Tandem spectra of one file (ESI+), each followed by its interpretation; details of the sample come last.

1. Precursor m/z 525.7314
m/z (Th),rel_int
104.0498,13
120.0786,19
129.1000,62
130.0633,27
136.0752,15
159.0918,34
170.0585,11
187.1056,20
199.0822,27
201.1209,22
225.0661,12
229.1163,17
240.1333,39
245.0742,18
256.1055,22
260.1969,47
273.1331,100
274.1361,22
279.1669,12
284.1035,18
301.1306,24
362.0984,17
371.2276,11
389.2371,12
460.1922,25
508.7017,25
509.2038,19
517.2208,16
Mass differences fit NH3 to 508.7017. Small ions: 136.0752 C8H10NO+, 104.0498 C7H6N+. tR 220 s.

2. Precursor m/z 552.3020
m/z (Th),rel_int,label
86.0946,34,C5H12N+
129.0999,20,
130.0832,12,
136.0752,9,C8H10NO+
145.0596,19,C5H9N2O3+
147.1105,16,
155.0786,12,C5H9N5O+•
182.0811,12,C12H10N2+•
199.1770,20,
201.1221,13,C9H17N2O3+
211.1427,7,C11H19N2O2+
213.1219,8,C10H17N2O3+
215.1393,8,
218.1477,21,C9H20N3O3+
225.1689,9,C11H21N4O+
230.1477,21,C10H20N3O3+
256.1270,7,C11H18N3O4+
258.1435,100,C11H20N3O4+
259.1468,13,
284.1240,24,
295.1619,29,C15H23N2O4+
297.1553,17,
343.2327,13,
355.2808,7,
371.2266,12,C17H31N4O5+
383.2782,10,
468.3672,15,
496.3586,26,
Best ion formula, uncertain: C26H42N5O8+. (p = 0.56). tR 214 s.

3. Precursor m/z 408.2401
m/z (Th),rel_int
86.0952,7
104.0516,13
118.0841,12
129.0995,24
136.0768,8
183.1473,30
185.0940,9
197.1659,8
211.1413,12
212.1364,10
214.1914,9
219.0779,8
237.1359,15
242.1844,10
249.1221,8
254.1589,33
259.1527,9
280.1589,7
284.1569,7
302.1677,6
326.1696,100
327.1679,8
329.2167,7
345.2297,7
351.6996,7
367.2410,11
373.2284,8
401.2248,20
Small ions: 118.0841 C5H12NO2+, 86.0952 C5H12N+. tR 226 s.

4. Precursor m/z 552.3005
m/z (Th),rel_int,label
86.0944,82,
110.0693,18,C5H8N3+
129.1011,67,C6H13N2O+
130.0847,34,C6H12NO2+
147.1115,41,C6H15N2O2+
155.0818,26,
199.1779,27,C11H23N2O+
201.1219,34,C9H17N2O3+
213.1204,15,
215.1384,19,C10H19N2O3+
218.1492,43,C9H20N3O3+
225.1693,23,C11H21N4O+
229.1531,21,C11H21N2O3+
230.1518,22,C15H20NO+
253.1644,30,C12H21N4O2+
258.1434,100,C11H20N3O4+
259.1451,14,
284.1238,48,
295.1675,19,C20H23O2+
297.1546,81,
325.1517,37,
366.2489,27,
383.2743,31,
397.2067,18,
468.3654,50,
479.3334,19,
496.3607,65,
497.3625,18,
Best ion formula, uncertain: C26H42N5O8+. (p = 0.56). tR 213 s.

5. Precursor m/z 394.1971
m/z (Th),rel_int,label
86.0985,15,
102.0511,9,
103.0507,9,
110.0690,16,
120.0787,100,C8H10N+
121.0824,8,
129.0997,20,
130.0643,34,C9H8N+
138.0914,9,
141.1003,12,C7H13N2O+
143.1159,7,C7H15N2O+
147.0442,7,
149.0655,7,
156.1041,16,
159.0921,10,
171.0562,8,
173.0871,7,
175.0851,7,C10H11N2O+
183.1152,9,C14H15+
183.1465,7,C10H19N2O+
190.0824,12,
201.1196,33,
217.0936,8,
217.1347,8,
235.1024,16,
236.1096,7,C9H18NO6+
256.1066,10,C16H16O3+•
385.2032,9,
Ion C19H28N3O6+, likely [M+H]+ of C19H27N3O6; structure open. This scan alone may not settle the call. (p = 0.92). tR 221 s.
Candidates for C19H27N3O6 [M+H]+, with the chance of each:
- Asp-Phe-Leu, CC(C)CC(NC(=O)C(Cc1ccccc1)NC(=O)C(N)CC(=O)O)C(=O)O 0.14
- Asp-Phe-Ile, CCC(C)C(NC(=O)C(Cc1ccccc1)NC(=O)C(N)CC(=O)O)C(=O)O 0.11
- none of these 0.75

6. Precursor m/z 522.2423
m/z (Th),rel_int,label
86.0936,22,
120.0781,31,
127.0845,38,
129.0995,31,
136.0730,36,
141.1015,8,C7H13N2O+
143.1157,61,
150.0580,10,C5H12NO2S+
166.0836,11,C7H10N4O+•
169.1295,12,
171.1122,12,C8H15N2O2+
173.1251,9,
175.0875,73,C7H15N2OS+
183.1476,16,C10H19N2O+
197.1270,10,C10H17N2O2+
201.1191,16,
203.0847,75,C16H11+
215.1352,11,
217.0792,14,C8H13N2O5+
229.1186,9,
244.0885,8,
245.0760,11,
251.1025,10,
260.1036,100,
261.1073,14,
263.1389,16,
266.1211,12,
345.1913,20,
Best ion formula, uncertain: C21H40N5O6S2+. (p = 0.69). tR 210 s.

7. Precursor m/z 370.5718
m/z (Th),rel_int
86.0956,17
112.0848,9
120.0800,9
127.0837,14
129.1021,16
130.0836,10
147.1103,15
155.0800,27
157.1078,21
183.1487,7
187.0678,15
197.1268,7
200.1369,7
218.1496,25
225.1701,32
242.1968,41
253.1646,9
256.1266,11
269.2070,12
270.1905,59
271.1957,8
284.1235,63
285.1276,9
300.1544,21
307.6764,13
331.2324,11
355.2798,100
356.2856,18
Small ions: 129.1021 C6H13N2O+, 120.0800 C8H10N+, 86.0956 C5H12N+. tR 213 s.

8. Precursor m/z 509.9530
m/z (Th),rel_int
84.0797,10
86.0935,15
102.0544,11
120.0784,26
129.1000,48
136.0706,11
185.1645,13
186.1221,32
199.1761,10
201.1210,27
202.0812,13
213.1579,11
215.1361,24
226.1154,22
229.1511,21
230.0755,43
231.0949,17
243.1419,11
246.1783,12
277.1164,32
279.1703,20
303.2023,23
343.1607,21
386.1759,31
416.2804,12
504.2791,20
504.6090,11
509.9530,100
Small ions: 102.0544 C4H8NO2+, 84.0797 C5H10N+. tR 217 s.

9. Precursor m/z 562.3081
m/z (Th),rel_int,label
102.0540,30,C4H8NO2+
116.0683,16,
129.1001,28,
132.0992,18,
136.0727,35,
143.0779,15,
161.0886,15,
171.0748,82,C7H11N2O3+
183.1130,11,
187.1055,15,C8H15N2O3+
189.0845,24,C7H13N2O4+
197.1280,33,C10H17N2O2+
201.1228,30,C9H17N2O3+
212.1006,14,C9H14N3O3+
213.0870,11,C12H11N3O+•
215.1355,46,
228.1341,13,
229.1503,11,
231.0974,12,C12H13N3O2+•
243.1283,11,C6H19N4O6+
245.1853,15,C12H25N2O3+
249.1604,17,C19H21+
277.1587,11,
281.1242,14,
300.1186,100,
301.1208,16,
318.1292,47,
326.1443,12,C13H20N5O5+
Ion C24H44N5O10+, likely [M+H]+ of C24H43N5O10; structure open. (p = 0.70). tR 206 s.

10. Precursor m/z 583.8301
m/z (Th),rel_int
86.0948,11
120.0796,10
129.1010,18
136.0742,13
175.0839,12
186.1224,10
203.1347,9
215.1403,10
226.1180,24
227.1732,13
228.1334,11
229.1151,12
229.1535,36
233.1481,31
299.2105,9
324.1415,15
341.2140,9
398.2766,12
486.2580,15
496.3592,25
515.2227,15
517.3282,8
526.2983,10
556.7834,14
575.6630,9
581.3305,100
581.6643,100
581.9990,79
Small ions: 120.0796 C8H10N+, 86.0948 C5H12N+. tR 233 s.

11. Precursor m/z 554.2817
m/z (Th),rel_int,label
86.0938,17,
116.0682,23,
120.0781,24,
129.0991,19,
136.0756,12,C8H10NO+
143.0791,13,
155.0806,23,C7H11N2O2+
161.0908,33,C6H13N2O3+
166.0825,27,
173.1266,100,C8H17N2O2+
182.0791,12,C9H12NO3+
189.0846,33,C7H13N2O4+
199.1065,13,C9H15N2O3+
199.1787,17,C11H23N2O+
201.1220,56,C9H17N2O3+
227.0997,27,C10H15N2O4+
229.1562,14,C16H21O+
235.1103,11,C17H15O+
249.1211,15,C13H17N2O3+
258.1467,15,C16H20NO2+
267.1310,39,C13H19N2O4+
270.1422,26,C12H20N3O4+
288.1582,12,C17H22NO3+
297.1567,14,C18H21N2O2+
318.1412,33,C16H20N3O4+
326.1723,18,C20H24NO3+
371.2011,12,
496.3607,12,
Ion C25H40N5O9+, likely [M+H]+ of C25H39N5O9; structure open. (p = 0.77). tR 206 s.

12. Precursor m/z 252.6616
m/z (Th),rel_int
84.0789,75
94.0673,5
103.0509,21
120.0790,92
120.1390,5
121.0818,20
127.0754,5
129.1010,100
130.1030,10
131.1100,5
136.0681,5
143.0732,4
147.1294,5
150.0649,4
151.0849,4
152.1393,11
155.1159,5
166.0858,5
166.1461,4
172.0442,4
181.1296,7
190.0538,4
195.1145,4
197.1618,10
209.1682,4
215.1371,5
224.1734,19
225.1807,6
No confident match or formula. tR 209 s.

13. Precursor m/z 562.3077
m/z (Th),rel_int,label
86.0949,12,C5H12N+
102.0521,17,
116.0682,11,
120.0794,17,C8H10N+
129.1012,19,C6H13N2O+
132.1001,11,C6H14NO2+
136.0743,24,C8H10NO+
143.0795,14,C6H11N2O2+
159.1117,12,C7H15N2O2+
161.0907,12,C6H13N2O3+
171.0755,99,C7H11N2O3+
189.0867,29,C7H13N2O4+
197.1279,19,C10H17N2O2+
201.1229,19,C9H17N2O3+
203.1024,10,C8H15N2O4+
213.0836,9,
215.1383,36,C10H19N2O3+
217.0795,11,C8H13N2O5+
225.1232,10,C14H15N3+•
231.0963,12,C9H15N2O5+
243.1305,26,
245.1843,22,C12H25N2O3+
300.1177,100,C12H18N3O6+
301.1215,13,
318.1269,41,C12H20N3O7+
319.1284,8,
328.1915,11,
431.2153,11,C23H31N2O6+
Ion C24H44N5O10+, likely [M+H]+ of C24H43N5O10; structure open. (p = 0.71). tR 209 s.

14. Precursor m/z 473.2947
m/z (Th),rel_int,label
86.0939,19,
120.0796,39,C8H10N+
129.1008,12,C6H13N2O+
136.0734,22,
165.0568,11,C12H7N+•
173.1277,25,C8H17N2O2+
182.0790,23,C9H12NO3+
183.1495,15,
185.1626,10,C10H21N2O+
197.1251,18,
198.1302,9,
199.1797,14,C11H23N2O+
201.1208,9,C9H17N2O3+
211.1428,10,C11H19N2O2+
213.1574,16,C11H21N2O2+
215.1387,100,C10H19N2O3+
228.1309,12,C10H18N3O3+
229.1155,20,C10H17N2O4+
229.1525,22,C11H21N2O3+
231.1158,11,C18H15+
231.1672,18,C11H23N2O3+
233.1643,11,C14H21N2O+
239.1007,13,C11H15N2O4+
243.1323,59,C11H19N2O4+
244.1359,13,
245.1817,9,
342.2036,16,C21H28NO3+
446.2579,11,
Best ion formula, uncertain: C22H41N4O7+. This scan alone may not settle the call. (p = 0.77). tR 219 s.

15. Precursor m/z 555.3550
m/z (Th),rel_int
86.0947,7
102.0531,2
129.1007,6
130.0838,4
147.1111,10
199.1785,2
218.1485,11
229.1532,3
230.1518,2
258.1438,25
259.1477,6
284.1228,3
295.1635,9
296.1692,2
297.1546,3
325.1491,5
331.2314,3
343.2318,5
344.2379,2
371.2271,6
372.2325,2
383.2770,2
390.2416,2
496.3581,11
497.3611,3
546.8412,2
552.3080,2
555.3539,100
Small ions: 147.1111 C6H15N2O2+, 102.0531 C4H8NO2+, 86.0947 C5H12N+. tR 214 s.

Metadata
Organism: Homo sapiens
MS platform: maXis
Preparation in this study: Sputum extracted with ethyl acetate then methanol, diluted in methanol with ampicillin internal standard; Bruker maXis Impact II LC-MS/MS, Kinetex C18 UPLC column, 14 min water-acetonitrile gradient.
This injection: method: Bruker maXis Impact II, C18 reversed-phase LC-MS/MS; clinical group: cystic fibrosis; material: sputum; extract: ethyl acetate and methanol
Study: Longitudinal CF Sputum Samples
